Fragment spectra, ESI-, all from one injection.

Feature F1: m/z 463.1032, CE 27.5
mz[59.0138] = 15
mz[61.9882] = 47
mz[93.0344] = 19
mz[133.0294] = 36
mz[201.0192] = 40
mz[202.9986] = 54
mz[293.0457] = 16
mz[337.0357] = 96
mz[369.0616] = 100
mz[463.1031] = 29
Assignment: Best ion formula, uncertain: C25H19O9-. Confidence 0.83.
Assigned peaks: 59.0138 C2H3O2-; 93.0344 C6H5O-; 133.0294 C8H5O2-; 293.0457 C17H9O5-; 369.0616 C19H13O8- (loss of C6H6O); 463.1031 C25H19O9- precursor

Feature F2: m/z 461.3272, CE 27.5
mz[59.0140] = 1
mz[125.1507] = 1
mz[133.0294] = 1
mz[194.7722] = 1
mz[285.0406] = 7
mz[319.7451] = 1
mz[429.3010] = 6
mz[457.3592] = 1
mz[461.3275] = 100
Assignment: Losses from the precursor: CH4O to 429.3010. By mass alone: 59.0140 C2H3O2-. Formula: undetermined. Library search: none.

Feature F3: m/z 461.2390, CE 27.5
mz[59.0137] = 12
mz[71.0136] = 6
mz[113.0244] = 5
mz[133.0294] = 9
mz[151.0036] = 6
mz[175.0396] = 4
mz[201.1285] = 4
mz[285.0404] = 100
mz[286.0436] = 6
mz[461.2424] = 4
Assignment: By mass alone: 71.0136 C3H3O2-, 59.0137 C2H3O2-. Formula: undetermined. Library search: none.

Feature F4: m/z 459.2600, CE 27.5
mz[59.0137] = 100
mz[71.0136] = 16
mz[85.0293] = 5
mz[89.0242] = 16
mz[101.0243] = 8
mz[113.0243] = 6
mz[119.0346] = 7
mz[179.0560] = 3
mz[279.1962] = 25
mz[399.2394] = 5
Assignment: C23H39O9-; most likely C23H40O9 as [M-H]-. No structure assigned. Confidence 0.72.
Assigned peaks: 59.0137 C2H3O2-; 71.0136 C3H3O2-; 85.0293 C4H5O2-; 89.0242 C3H5O3-; 101.0243 C4H5O3-; 113.0243 C5H5O3-; 119.0346 C4H7O4-; 279.1962 C17H27O3-; 399.2394 C21H35O7- (loss of C2H4O2)

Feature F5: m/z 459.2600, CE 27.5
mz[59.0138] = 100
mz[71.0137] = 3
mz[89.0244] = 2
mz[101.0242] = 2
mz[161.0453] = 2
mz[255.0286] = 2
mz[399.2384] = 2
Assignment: C23H39O9-; most likely C23H40O9 as [M-H]-. No structure assigned. Confidence 0.74.
Assigned peaks: 59.0138 C2H3O2-

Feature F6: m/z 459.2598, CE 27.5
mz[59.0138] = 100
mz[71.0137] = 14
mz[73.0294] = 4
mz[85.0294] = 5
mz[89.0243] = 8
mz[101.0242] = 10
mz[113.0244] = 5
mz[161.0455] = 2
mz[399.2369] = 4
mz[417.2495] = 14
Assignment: C23H39O9-; most likely C23H40O9 as [M-H]-. No structure assigned. Confidence 0.74.
Assigned peaks: 59.0138 C2H3O2-; 71.0137 C3H3O2-; 73.0294 C3H5O2-; 85.0294 C4H5O2-; 89.0243 C3H5O3-; 101.0242 C4H5O3-; 113.0244 C5H5O3-; 417.2495 C21H37O8- (loss of C2H2O)

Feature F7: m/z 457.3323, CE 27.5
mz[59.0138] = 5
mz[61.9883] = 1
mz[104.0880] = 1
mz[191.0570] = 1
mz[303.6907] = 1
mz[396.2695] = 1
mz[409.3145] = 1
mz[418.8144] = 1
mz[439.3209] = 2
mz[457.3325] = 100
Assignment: Tentative formulas, best first: C29H45O4- 0.81. Assuming C29H45O4-: peaks explained: 439.3209 C29H43O3-, 59.0138 C2H3O2-. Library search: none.

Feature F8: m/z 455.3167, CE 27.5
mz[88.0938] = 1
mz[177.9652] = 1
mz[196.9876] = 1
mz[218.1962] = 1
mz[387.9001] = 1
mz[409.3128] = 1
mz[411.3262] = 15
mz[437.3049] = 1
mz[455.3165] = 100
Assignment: C29H43O4-; most likely C29H44O4 as [M-H]-. No structure assigned. Confidence 0.70.
Assigned peaks: 411.3262 C28H43O2- (loss of CO2); 437.3049 C29H41O3- (loss of H2O); 455.3165 C29H43O4- precursor

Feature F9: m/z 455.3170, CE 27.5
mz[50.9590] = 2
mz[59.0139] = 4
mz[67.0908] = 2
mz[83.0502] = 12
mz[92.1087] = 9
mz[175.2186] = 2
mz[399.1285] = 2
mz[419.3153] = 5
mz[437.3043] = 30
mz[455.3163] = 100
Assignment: Best ion formula, uncertain: C29H43O4-. Confidence 0.66.
Assigned peaks: 59.0139 C2H3O2-; 83.0502 C5H7O-; 437.3043 C29H41O3- (loss of H2O); 455.3163 C29H43O4- precursor

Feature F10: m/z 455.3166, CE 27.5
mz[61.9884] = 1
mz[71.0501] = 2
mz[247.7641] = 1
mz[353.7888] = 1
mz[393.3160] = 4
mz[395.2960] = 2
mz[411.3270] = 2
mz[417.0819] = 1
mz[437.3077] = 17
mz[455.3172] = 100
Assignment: Composition C29H43O4-; not identified further.

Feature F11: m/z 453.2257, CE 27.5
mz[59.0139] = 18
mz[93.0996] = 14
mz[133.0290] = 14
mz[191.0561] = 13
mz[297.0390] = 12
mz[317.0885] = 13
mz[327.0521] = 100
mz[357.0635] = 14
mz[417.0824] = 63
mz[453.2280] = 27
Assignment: By mass alone: 59.0139 C2H3O2-. Formula: undetermined. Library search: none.

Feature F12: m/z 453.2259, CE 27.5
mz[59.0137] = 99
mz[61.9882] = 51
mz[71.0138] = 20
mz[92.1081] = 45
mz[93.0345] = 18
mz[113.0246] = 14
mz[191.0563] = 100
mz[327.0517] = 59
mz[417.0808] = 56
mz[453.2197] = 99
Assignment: By mass alone: 113.0246 C5H5O3-, 93.0345 C6H5O-, 71.0138 C3H3O2-, 59.0137 C2H3O2-. Formula: undetermined. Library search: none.

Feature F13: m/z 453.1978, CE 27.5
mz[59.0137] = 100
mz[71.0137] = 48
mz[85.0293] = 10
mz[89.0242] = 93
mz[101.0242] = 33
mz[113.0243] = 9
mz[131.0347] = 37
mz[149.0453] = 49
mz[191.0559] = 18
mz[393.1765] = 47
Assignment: [M+CH3COO]- of C17H30O10; a weak lead is 3-Hexenylvicianoside, CCC=CCCOC1OC(COC2OCC(O)C(O)C2O)C(O)C(O)C1O or something close to it. Class: Fatty Acyls. Confidence 0.56.
Assigned peaks: 59.0137 C2H3O2-; 71.0137 C3H3O2-; 85.0293 C4H5O2-; 89.0242 C3H5O3-; 101.0242 C4H5O3-; 113.0243 C5H5O3-; 131.0347 C5H7O4-; 149.0453 C5H9O5-; 191.0559 C7H11O6-; 393.1765 C17H29O10- (loss of C2H4O2)

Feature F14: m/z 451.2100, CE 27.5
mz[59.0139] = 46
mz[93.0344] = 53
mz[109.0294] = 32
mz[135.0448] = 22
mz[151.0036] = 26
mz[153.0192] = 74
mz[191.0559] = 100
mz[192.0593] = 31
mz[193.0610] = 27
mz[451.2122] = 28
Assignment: By mass alone: 109.0294 C6H5O2-, 93.0344 C6H5O-, 59.0139 C2H3O2-. Formula: undetermined. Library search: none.

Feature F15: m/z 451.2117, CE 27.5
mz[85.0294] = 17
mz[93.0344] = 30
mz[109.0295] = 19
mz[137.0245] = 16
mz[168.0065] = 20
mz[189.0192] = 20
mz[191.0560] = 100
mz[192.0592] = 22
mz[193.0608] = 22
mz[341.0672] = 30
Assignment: Best ion formula, uncertain: C27H31O6-. Confidence 0.57.
Assigned peaks: 85.0294 C4H5O2-; 93.0344 C6H5O-; 109.0295 C6H5O2-; 137.0245 C7H5O3-; 168.0065 C7H4O5-•; 191.0560 C7H11O6-

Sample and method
Species named by the depositors: Nerium oleander
MS platform: Q Exactive
Project: Reference metabolome of Nerium oleander, several tissues, redundant spectra removed
